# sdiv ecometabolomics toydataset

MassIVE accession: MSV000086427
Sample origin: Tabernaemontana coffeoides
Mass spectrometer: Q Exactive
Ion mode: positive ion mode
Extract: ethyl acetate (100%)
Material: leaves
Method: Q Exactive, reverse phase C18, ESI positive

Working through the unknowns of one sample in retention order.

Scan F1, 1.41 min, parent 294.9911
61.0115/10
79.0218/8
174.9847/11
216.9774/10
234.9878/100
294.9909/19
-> Reads as inorganic or metal-containing ion.

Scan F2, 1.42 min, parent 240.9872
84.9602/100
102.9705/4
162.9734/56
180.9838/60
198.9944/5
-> Reads as inorganic or metal-containing ion.

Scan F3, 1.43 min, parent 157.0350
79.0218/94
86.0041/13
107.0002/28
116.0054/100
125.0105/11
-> The ion is C4H13O2S2+.
Peak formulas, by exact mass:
  79.0218 C2H7OS+ (loss of C2H6OS)
  107.0002 C3H7S2+ (loss of CH6O2)
  125.0105 C3H9OS2+ (loss of CH4O)

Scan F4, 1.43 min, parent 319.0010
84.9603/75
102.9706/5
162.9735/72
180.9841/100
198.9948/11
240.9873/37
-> Reads as inorganic or metal-containing ion.

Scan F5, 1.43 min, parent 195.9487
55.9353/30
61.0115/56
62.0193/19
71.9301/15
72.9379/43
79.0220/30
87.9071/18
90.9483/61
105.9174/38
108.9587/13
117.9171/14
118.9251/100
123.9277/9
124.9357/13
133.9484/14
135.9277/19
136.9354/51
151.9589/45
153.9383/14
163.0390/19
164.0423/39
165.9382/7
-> Reads as inorganic or metal-containing ion.

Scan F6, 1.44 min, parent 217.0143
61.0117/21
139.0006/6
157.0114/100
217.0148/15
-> Tentative composition C6H10NaO5S+. This spectrum alone may not be enough to confirm it.
Peak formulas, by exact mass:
  61.0117 C2H5S+
  139.0006 C4H4NaO4+ (loss of C2H6OS)
  157.0114 C4H6NaO5+ (loss of C2H4S)
  217.0148 C6H10NaO5S+ (precursor)

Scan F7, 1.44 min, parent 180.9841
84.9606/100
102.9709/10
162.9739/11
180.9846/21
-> Reads as inorganic or metal-containing ion.

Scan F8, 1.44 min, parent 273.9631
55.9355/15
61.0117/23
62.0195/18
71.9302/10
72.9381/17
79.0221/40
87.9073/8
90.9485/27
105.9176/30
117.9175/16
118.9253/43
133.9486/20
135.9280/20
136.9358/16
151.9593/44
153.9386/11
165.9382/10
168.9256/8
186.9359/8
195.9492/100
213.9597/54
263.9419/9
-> Reads as inorganic or metal-containing ion.

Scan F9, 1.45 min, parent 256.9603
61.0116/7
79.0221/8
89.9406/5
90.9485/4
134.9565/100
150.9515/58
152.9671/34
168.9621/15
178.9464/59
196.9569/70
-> Reads as inorganic or metal-containing ion.

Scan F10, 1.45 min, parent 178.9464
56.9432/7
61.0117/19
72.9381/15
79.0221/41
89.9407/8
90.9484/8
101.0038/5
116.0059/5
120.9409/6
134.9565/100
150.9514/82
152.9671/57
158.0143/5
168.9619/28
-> Reads as inorganic or metal-containing ion.

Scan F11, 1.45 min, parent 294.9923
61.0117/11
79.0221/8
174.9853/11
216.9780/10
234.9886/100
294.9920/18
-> Reads as inorganic or metal-containing ion.

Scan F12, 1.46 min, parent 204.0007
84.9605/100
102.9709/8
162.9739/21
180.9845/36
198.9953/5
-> Reads as inorganic or metal-containing ion.

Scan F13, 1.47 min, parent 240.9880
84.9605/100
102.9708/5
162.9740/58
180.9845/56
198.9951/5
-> Reads as inorganic or metal-containing ion.

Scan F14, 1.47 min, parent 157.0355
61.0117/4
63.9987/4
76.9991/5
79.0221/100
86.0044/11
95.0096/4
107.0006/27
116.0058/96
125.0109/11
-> The ion is C4H13O2S2+. Some main peaks are unassigned, so the spectrum may be mixed.

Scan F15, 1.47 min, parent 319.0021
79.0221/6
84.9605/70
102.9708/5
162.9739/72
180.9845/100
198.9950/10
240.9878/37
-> Reads as inorganic or metal-containing ion.

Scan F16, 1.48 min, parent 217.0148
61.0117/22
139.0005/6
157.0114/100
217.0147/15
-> Tentative composition C6H10NaO5S+. This spectrum alone may not be enough to confirm it.
Peak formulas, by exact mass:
  61.0117 C2H5S+
  139.0005 C4H4NaO4+ (loss of C2H6OS)
  157.0114 C4H6NaO5+ (loss of C2H4S)
  217.0147 C6H10NaO5S+ (precursor)

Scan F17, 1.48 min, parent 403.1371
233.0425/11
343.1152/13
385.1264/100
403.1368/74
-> Tentative composition C19H24NaO8+.
Peak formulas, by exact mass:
  233.0425 C10H10NaO5+
  343.1152 C17H20NaO6+ (loss of C2H4O2)
  385.1264 C19H22NaO7+ (loss of H2O)
  403.1368 C19H24NaO8+ (precursor)

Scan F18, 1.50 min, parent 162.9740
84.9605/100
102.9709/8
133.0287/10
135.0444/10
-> Reads as calcium adduct ion (CaC3H7O3S+).

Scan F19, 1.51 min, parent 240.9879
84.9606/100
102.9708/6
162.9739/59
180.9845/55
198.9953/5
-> Reads as inorganic or metal-containing ion.

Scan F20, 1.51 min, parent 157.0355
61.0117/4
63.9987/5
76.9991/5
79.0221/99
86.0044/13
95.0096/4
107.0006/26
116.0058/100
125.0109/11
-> The ion is C4H13O2S2+. Some main peaks are unassigned, so the spectrum may be mixed.

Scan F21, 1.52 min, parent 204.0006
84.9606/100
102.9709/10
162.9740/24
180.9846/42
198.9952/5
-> Reads as inorganic or metal-containing ion.

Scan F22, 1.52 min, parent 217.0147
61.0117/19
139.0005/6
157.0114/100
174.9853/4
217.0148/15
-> Tentative composition C6H10NaO5S+. This spectrum alone may not be enough to confirm it.
Peak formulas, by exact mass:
  61.0117 C2H5S+
  139.0005 C4H4NaO4+ (loss of C2H6OS)
  157.0114 C4H6NaO5+ (loss of C2H4S)
  217.0148 C6H10NaO5S+ (precursor)
